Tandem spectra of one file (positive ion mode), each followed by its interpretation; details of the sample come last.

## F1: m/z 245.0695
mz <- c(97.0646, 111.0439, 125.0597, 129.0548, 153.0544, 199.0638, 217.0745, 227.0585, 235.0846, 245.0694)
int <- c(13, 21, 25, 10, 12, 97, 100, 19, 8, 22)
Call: Likely metal adduct ion. Retention time: 0.9 min.

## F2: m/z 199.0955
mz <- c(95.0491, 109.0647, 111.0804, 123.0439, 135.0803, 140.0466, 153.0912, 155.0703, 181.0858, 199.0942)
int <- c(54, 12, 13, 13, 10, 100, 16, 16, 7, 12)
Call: Best ion formula, uncertain: C10H15O4+. A better scan would help confirm this. Retention time: 0.9 min.
Fragment ions: m/z 199.0942 C10H15O4+ precursor | m/z 181.0858 C10H13O3+ | m/z 155.0703 C8H11O3+ | m/z 153.0912 C9H13O2+ | m/z 140.0466 C7H8O3+• | m/z 135.0803 C9H11O+ | m/z 123.0439 C7H7O2+ | m/z 111.0804 C7H11O+ | m/z 109.0647 C7H9O+ | m/z 95.0491 C6H7O+

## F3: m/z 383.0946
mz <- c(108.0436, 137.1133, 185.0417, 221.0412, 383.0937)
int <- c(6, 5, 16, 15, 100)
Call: Ion formula C15H20NaO10+; adduct and structure open. A better scan would help confirm this. Retention time: 0.9 min.
Candidates for C15H20O10 [M+Na]+, with the chance of each: Benzoic acid + 1O, 2MeO, O-Hex, COc1cc(C(=O)OC2OC(CO)C(O)C(O)C2O)cc(OC)c1O, p=8% | Glucosyringic acid, COc1cc(C(=O)O)cc(OC)c1OC1OC(CO)C(O)C(O)C1O, p=8% | COc1cc(C(=O)OC2OC(CO)C(O)C(O)C2O)cc(O)c1OC, p=8% | COc1cc(C(=O)O)c(OC)cc1OC1OC(CO)C(O)C(O)C1O (in silico), p=3% | none of these, p=73%
Fragment ions: m/z 383.0937 C15H20NaO10+ precursor | m/z 221.0412 C9H10NaO5+ | m/z 185.0417 C6H10NaO5+

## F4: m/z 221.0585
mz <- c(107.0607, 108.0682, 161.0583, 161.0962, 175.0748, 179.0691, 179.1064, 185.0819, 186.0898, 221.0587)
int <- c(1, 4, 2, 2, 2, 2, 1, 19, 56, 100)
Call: Likely formula C10H9ClN4 ([M+H]+, ion C10H10ClN4+). A better scan would help confirm this. Retention time: 1.0 min.
Candidates for C10H9ClN4 [M+H]+, with the chance of each: 4-N-(6-chloropyridazin-3-yl)benzene-1,4-diamine, Nc1ccc(Nc2ccc(Cl)nn2)cc1, p=26% | 4-N-(5-chloropyrimidin-2-yl)benzene-1,4-diamine, Nc1ccc(Nc2ncc(Cl)cn2)cc1, p=4% | Nc1ccc(Nc2nccc(Cl)n2)cc1 (in silico), p=3% | none of these, p=67%
Fragment ions: m/z 221.0587 C10H10ClN4+ precursor | m/z 186.0898 C10H10N4+• | m/z 185.0819 C10H9N4+

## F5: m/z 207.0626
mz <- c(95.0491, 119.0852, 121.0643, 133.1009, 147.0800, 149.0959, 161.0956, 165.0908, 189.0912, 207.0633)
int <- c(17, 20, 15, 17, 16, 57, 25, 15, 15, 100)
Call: Ion formula C9H12NaO4+; adduct and structure open. Another ion of the same compound would help confirm this. Retention time: 1.0 min.

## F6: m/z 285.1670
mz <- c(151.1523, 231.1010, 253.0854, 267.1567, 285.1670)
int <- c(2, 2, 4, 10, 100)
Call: Best ion formula, uncertain: C13H26NaO5+. Retention time: 1.0 min.
Fragment ions: m/z 285.1670 C13H26NaO5+ precursor | m/z 267.1567 C13H24NaO4+

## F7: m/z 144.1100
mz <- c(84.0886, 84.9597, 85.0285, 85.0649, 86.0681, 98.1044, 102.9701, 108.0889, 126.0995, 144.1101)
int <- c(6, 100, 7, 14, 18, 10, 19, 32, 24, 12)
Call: Ion formula C8H15O2+; adduct and structure open. The selected precursor is its M+1 isotope peak. Retention time: 1.0 min.

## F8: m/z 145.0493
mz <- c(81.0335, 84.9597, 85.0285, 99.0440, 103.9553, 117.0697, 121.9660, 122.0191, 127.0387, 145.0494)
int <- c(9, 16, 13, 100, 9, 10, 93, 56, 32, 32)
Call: Ion formula C6H9O4+; adduct and structure open. Retention time: 1.1 min.

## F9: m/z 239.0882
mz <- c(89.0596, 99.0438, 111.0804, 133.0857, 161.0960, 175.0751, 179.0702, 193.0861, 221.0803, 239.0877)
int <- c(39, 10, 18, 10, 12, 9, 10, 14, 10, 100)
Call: Likely formula C10H16O5 ([M+Na]+, ion C10H16NaO5+). A better scan would help confirm this. Retention time: 1.1 min.
Fragment ions: m/z 239.0877 C10H16NaO5+ precursor | m/z 179.0702 C10H11O3+ | m/z 133.0857 C6H13O3+ | m/z 111.0804 C7H11O+ | m/z 99.0438 C5H7O2+ | m/z 89.0596 C4H9O2+

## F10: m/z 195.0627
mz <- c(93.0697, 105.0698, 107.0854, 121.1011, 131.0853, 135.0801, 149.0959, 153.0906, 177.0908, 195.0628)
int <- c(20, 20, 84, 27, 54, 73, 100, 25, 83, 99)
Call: Best ion formula, uncertain: C8H12NaO4+. Retention time: 1.2 min.

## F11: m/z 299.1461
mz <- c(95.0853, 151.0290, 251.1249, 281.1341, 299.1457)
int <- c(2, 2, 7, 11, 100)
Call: Ion formula C13H24NaO6+; adduct and structure open. A better scan would help confirm this. Retention time: 1.2 min.

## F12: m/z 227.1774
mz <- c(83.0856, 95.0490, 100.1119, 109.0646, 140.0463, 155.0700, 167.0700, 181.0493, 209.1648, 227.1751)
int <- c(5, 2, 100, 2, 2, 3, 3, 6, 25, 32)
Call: Low-mass fragments fit 83.0856 C6H11+. Formula: undetermined. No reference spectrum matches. Retention time: 1.3 min.

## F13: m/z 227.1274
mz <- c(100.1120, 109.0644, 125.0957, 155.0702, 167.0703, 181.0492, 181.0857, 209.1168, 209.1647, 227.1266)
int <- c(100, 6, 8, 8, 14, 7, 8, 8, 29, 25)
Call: Likely formula C12H18O4 ([M+H]+, ion C12H19O4+). Much of the strong signal is not assigned to this ion. Retention time: 1.4 min.

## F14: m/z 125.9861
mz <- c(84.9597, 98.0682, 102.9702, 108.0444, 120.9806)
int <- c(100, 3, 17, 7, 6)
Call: Reads as calcium adduct ion (CaC3H4NO2+). Retention time: 1.4 min.

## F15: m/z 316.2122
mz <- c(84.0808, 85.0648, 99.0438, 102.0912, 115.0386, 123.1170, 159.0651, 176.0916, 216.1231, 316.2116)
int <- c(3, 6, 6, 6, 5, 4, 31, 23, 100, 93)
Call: [M+H]+ of C16H29NO5; best candidate, uncertain: COC(=O)CCC(=O)OCCN1C(C)(C)CC(O)CC1(C)C. Retention time: 1.5 min.
Candidates for C16H29NO5 [M+H]+, with the chance of each: COC(=O)CCC(=O)OCCN1C(C)(C)CC(O)CC1(C)C, p=65% | C=C(CC(=O)OC)OOCCN1C(C)(C)CC(O)CC1(C)C, p=6% | COC(=O)CCC(=O)OCCN1C(C)(C)CCC(O)C1(C)C, p=3% | none of these, p=26%
Fragment ions: m/z 316.2116 C16H30NO5+ precursor | m/z 216.1231 C10H18NO4+ | m/z 176.0916 C7H14NO4+ | m/z 159.0651 C7H11O4+ | m/z 123.1170 C9H15+ | m/z 115.0386 C5H7O3+ | m/z 102.0912 C5H12NO+ | m/z 99.0438 C5H7O2+ | m/z 85.0648 C5H9O+

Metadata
Organism listed for the study: Homo sapiens
MS platform: Q Exactive
Material: surface swab
Extract: ethanol
Setting: house
Data set: Homechem LCMS data
